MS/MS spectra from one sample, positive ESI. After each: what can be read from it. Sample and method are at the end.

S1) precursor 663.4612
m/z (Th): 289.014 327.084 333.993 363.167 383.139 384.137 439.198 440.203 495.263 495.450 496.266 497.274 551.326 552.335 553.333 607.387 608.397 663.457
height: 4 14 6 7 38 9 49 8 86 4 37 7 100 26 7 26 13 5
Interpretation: Ion formula probably C42H64O4P+. A better scan would help confirm this. Retention 388 s.
Structure candidates for C42H63O4P [M+H]+, most likely first: Tris(2,4-di-tert-butylphenyl)phosphate, CC(C)(C)c1ccc(OP(=O)(Oc2ccc(C(C)(C)C)cc2C(C)(C)C)Oc2ccc(C(C)(C)C)cc2C(C)(C)C)c(C(C)(C)C)c1 (10%); not listed (90%)

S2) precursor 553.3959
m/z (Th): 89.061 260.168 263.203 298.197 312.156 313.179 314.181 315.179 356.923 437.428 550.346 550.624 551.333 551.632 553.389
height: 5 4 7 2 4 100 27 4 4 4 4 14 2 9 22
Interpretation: Ion formula probably C30H58NaO5S+. A better scan would help confirm this. Retention 456 s.
Structure candidates for C30H58O5S [M+Na]+, most likely first: Didodecyl 3,3'-sulphinylbispropionate, CCCCCCCCCCCCOC(=O)CC[S+]([O-])CCC(=O)OCCCCCCCCCCCC (24%); not listed (76%)

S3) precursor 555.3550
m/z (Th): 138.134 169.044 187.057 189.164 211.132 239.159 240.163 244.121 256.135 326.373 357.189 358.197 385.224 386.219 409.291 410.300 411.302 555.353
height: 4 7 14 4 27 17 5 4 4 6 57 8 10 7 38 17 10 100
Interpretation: Precursor loses C6H10O4 to 409.291. Tentatively CCCCCCCCCC(CC(=O)O)OC(=O)CC(CCCCCCC)OC1OC(C)C(O)C(O)C1O or a related isomer (C28H52O9, [M+Na]+). Retention 351 s.
Structure candidates for C28H52O9 [M+Na]+, most likely first: CCCCCCCCCC(CC(=O)O)OC(=O)CC(CCCCCCC)OC1OC(C)C(O)C(O)C1O (40%); CCCCCCCCCC(CC(=O)OC(CCCCCCC)CC(=O)O)OC1OC(C)C(O)C(O)C1O (15%); not listed (45%)

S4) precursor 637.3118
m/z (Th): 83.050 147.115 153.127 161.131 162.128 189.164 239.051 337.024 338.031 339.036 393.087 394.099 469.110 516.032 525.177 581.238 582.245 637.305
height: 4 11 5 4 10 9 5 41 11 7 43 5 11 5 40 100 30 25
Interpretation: Ion formula probably C33H51O8P2+. Retention 376 s.
Structure candidates for C33H50O8P2 [M+H]+, most likely first: CC(C)(C)c1ccc(OP2(=O)OCC3(CO2)COP(=O)(Oc2ccc(C(C)(C)C)cc2C(C)(C)C)OC3)c(C(C)(C)C)c1 (47%); not listed (53%)

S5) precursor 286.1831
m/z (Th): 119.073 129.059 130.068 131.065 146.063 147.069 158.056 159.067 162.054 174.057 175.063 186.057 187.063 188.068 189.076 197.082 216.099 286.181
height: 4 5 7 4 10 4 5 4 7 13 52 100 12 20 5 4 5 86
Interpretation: Likely calcium adduct ion: CaC17H28N+. Retention 441 s.

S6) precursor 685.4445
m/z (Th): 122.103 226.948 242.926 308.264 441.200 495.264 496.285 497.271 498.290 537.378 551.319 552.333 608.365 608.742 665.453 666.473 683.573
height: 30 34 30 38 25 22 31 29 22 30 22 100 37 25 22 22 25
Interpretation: Ion formula probably C42H63NaO4P+. This ion alone may not settle the call. Retention 508 s.

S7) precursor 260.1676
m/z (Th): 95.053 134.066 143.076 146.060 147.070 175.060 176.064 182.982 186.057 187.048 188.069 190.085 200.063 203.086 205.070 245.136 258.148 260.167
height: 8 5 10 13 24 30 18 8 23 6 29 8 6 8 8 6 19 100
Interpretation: Ion formula probably C16H22NO2+. A better scan would help confirm this. Retention 504 s.

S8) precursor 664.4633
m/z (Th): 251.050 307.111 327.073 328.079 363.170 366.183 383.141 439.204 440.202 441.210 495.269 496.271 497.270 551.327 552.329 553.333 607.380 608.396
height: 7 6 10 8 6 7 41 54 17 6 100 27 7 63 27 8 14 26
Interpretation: Precursor loses C4H8 to 608.396. Ion formula probably C42H64O4P+. What was isolated is the M+1 isotope of that ion. Retention 376 s.

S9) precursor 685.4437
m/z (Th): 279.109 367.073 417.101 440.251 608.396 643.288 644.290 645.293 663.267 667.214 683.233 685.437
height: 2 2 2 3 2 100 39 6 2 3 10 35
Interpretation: Ion formula probably C42H63NaO4P+. This ion alone may not settle the call. Much of the strong signal is not assigned to this ion. Retention 418 s.

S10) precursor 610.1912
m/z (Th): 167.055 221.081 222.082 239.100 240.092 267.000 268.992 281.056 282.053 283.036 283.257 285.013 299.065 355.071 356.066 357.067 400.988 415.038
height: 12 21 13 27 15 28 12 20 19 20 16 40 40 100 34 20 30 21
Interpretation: Likely siloxane background ion. A better scan would help confirm this. Retention 498 s.

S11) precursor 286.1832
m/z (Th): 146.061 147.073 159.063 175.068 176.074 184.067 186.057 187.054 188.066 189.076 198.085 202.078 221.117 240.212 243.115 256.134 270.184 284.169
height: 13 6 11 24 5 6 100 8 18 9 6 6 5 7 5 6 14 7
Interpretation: Ion formula probably C18H24NO2+. A better scan would help confirm this. Retention 504 s.
Structure candidates for C18H23NO2 [M+H]+, most likely first: 1-hydroxy-2-(non-1-en-1-yl)quinolin-4-one, CCCCCCCC=Cc1cc(=O)c2ccccc2n1O (28%); 1-hydroxy-2-[(E)-non-2-enyl]quinolin-4-one, CCCCCCC=CCc1cc(=O)c2ccccc2n1O (4%); not listed (68%)

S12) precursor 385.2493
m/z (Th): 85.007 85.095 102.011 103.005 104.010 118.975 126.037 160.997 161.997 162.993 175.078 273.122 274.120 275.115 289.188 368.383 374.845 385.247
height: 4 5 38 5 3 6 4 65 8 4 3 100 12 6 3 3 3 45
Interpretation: C19H37N4S2+; most likely C19H36N4S2 as [M+H]+. No structure assigned. Retention 428 s.
Structure candidates for C19H36N4S2 [M+H]+, most likely first: 6-(dioctylamino)-1H-1,3,5-triazine-2,4-dithione, CCCCCCCCN(CCCCCCCC)c1nc(=S)[nH]c(=S)[nH]1 (10%); 6-[bis(2-ethylhexyl)amino]-1H-1,3,5-triazine-2,4-dithione, CCCCC(CC)CN(CC(CC)CCCC)c1nc(=S)[nH]c(=S)[nH]1 (6%); not listed (84%)

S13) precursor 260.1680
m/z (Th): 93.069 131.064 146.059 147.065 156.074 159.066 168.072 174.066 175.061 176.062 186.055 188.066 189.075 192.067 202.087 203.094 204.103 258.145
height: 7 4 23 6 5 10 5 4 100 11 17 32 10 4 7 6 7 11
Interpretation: C16H22NO2+; most likely C16H21NO2 as [M+H]+. No structure assigned. Retention 445 s.
Structure candidates for C16H21NO2 [M+H]+, most likely first: 2-heptyl-3-hydroxy-4(1H)-Quinolone, CCCCCCCc1nc2ccccc2c(O)c1O (24%); not listed (76%)

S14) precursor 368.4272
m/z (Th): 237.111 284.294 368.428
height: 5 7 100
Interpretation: Ion formula probably C25H54N+. A better scan would help confirm this. Retention 452 s.

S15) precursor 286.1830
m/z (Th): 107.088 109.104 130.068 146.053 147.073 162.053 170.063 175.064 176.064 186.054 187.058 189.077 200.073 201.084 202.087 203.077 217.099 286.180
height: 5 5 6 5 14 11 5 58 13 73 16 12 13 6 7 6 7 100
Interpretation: Likely calcium adduct ion: CaC15H29NNa+. Retention 464 s.

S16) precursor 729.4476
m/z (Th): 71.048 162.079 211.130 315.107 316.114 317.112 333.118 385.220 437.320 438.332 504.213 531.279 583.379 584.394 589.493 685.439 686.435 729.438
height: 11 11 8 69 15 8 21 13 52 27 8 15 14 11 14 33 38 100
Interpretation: C36H66NaO13+; most likely C36H66O13 as [M+Na]+. No structure assigned. A better scan would help confirm this. Retention 355 s.
Structure candidates for C36H66O13 [M+Na]+, most likely first: CCCCCCCCCCCC(CC(=O)OC(CCCCCCC)CC(=O)O)OC1OC(C)C(O)C(O)C1OC1OC(C)C(O)C(O)C1O (in silico) (14%); not listed (86%)

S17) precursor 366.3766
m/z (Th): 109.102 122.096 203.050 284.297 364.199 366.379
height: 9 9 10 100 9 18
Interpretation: Ion formula probably C24H48NO+. A better scan would help confirm this. Retention 441 s.
Structure candidates for C24H47NO [M+H]+, most likely first: N-cyclohexyloctadecanamide, CCCCCCCCCCCCCCCCCC(=O)NC1CCCCC1 (41%); not listed (59%)

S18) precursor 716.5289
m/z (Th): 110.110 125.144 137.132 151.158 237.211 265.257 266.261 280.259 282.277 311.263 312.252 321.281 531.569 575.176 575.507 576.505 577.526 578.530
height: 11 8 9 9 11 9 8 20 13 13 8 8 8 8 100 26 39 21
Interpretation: Precursor loses C2H8NO4P to 575.507. Likely the lipid PE 34:2 (C39H74NO8P, [M+H]+). Retention 425 s.

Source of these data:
Species: Pseudomonas aeruginosa
Mass spectrometer: microTOF LC
Extract: ethyl acetate/methanol
Strain: PA14
Genotype: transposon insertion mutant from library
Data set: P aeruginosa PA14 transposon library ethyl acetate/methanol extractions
